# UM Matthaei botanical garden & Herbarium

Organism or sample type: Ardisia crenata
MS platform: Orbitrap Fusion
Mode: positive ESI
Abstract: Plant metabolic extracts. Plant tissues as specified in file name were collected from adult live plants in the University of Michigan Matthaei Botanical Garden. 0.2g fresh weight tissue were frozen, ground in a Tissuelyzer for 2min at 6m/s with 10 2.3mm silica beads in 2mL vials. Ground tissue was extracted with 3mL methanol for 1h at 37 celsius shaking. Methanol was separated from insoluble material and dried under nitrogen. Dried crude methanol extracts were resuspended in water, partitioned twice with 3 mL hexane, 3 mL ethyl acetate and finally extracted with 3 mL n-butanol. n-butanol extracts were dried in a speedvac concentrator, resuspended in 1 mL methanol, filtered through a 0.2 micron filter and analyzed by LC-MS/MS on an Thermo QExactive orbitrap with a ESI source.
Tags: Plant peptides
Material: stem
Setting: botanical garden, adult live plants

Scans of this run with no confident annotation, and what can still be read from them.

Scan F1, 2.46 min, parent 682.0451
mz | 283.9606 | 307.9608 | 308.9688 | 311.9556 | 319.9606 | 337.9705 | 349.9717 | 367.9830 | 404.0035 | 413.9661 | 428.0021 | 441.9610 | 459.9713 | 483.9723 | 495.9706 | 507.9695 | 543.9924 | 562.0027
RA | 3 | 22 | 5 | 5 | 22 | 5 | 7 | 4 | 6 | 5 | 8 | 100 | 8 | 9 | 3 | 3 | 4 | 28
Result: Likely inorganic or metal-containing ion. Confidence 0.80.

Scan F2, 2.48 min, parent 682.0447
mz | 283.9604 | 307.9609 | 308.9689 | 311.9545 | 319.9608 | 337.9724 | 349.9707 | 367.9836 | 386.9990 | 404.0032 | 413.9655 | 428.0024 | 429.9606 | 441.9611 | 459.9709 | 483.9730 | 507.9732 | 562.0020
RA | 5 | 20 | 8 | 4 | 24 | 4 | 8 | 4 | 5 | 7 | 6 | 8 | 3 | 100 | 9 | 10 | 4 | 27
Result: Likely inorganic or metal-containing ion. Confidence 0.80.

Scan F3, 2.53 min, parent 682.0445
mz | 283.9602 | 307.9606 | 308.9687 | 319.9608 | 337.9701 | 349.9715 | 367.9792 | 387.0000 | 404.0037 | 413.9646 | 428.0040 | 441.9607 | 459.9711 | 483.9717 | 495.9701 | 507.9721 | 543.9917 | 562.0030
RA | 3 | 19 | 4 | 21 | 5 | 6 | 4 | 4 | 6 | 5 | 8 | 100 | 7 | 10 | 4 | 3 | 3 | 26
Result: Likely inorganic or metal-containing ion. Confidence 0.80.

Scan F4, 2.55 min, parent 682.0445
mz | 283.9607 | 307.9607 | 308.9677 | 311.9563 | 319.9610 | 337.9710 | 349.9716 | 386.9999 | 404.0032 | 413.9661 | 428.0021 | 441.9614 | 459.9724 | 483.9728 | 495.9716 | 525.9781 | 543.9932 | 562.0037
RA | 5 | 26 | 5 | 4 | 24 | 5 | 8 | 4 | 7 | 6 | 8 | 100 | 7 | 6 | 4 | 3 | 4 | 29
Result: Likely inorganic or metal-containing ion. Confidence 0.80.

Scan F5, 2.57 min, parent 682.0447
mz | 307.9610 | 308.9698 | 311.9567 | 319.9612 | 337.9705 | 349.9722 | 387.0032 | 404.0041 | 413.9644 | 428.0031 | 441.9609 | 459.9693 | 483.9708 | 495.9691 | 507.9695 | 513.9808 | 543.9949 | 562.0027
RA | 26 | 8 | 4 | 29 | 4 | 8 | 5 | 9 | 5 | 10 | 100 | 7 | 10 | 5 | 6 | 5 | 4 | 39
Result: Likely inorganic or metal-containing ion. Confidence 0.80.

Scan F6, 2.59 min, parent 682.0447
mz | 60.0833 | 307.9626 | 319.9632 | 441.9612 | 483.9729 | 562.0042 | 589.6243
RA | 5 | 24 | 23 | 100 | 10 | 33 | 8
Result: Likely inorganic or metal-containing ion. Confidence 0.80.

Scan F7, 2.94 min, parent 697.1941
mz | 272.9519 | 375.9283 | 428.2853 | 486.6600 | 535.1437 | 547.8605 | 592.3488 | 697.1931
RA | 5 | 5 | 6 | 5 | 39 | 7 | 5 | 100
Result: Tentative composition C29H38NaO18+. Confidence 0.78.

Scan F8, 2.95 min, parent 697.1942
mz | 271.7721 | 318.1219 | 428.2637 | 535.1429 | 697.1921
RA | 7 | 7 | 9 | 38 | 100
annotation | - | C19H19NaO3+• | - | C23H28NaO13+ (loss of C6H10O5) | C29H38NaO18+ precursor
Result: Tentative composition C29H38NaO18+. Confidence 0.86.

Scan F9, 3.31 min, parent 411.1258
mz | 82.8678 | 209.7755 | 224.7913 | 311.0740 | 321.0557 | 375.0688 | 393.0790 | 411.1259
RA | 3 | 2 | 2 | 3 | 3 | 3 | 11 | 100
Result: The ion is C17H24NaO10+. This scan alone may not settle the call.

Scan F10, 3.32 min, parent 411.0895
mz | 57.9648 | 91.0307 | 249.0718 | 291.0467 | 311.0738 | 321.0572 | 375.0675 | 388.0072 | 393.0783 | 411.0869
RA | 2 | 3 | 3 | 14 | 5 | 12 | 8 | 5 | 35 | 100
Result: Precursor loses H2O to 393.0783. No formula scored well. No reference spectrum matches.

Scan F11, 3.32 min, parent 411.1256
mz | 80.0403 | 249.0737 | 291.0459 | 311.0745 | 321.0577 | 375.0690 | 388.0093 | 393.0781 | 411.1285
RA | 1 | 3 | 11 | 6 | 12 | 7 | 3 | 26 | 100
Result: The ion is C17H24NaO10+. This scan alone may not settle the call.

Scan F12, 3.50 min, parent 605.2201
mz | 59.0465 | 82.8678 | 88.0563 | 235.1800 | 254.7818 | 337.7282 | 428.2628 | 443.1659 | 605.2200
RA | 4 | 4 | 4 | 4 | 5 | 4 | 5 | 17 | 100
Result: Tentative composition C28H38NaO13+.

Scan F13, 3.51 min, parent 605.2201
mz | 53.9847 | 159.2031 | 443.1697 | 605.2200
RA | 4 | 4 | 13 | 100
annotation | - | - | C24H27O8+ (loss of C4H11NaO5) | C28H38NaO13+ precursor
Result: Likely formula C28H38O13 ([M+Na]+, ion C28H38NaO13+). Confidence 0.70.

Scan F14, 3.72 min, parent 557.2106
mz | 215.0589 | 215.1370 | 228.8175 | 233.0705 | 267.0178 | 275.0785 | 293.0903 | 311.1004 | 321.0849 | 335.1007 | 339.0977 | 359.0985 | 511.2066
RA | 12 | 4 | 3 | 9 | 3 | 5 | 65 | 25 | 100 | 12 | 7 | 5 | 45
annotation | C13H8N2Na+ | - | - | C15H9N2O+ | - | C15H12N2NaO2+ | C15H14N2NaO3+ | C15H16N2NaO4+ | C16H14N2NaO4+ | C17H16N2NaO4+ | C18H15N2O5+ | - | C25H32N2NaO8+ (loss of CH2O2)
Result: Tentative composition C26H34N2NaO10+. This ion alone may not settle the call. Confidence 0.56.

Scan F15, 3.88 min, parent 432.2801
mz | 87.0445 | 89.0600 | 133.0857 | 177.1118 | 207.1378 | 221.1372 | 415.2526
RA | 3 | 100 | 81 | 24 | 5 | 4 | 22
annotation | - | C4H9O2+ | C6H13O3+ | C8H17O4+ | C13H19O2+ | - | C18H39O10+ (loss of NH3)
Result: [M+NH4]+ of C18H38O10, probably Nonaethylene glycol, OCCOCCOCCOCCOCCOCCOCCOCCOCCO. Likely class: Organooxygen compounds. Confidence 0.88.
Ranked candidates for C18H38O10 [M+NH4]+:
Nonaethylene glycol, OCCOCCOCCOCCOCCOCCOCCOCCOCCO (0.88)
none of these (0.12)
